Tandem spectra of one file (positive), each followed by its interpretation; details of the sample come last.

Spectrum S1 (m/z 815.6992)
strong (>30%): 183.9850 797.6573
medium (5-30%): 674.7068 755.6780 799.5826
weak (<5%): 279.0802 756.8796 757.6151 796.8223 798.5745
Composition C47H96N2O6P+; not identified further. A better scan would help confirm this. Some main peaks are unassigned, so the spectrum may be mixed. RT = 24.9 min

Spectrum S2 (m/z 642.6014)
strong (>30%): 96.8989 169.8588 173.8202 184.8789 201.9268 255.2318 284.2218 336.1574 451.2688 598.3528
Composition C39H80NO5+; not identified further. RT = 25.0 min

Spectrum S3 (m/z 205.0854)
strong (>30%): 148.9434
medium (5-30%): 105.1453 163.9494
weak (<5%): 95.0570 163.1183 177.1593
Composition C12H13O3+; not identified further. Possibly formed in the source. Some main peaks are unassigned, so the spectrum may be mixed. RT = 25.1 min

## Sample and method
Organism or sample type: Homo sapiens
Acquired on: LTQ Velos ETD
Study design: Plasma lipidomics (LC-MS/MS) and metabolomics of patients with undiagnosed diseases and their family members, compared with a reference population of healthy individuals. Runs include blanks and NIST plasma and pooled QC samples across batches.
Material: blood plasma
Clinical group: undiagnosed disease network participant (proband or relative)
Method: LC-MS/MS lipidomics, positive mode
Title: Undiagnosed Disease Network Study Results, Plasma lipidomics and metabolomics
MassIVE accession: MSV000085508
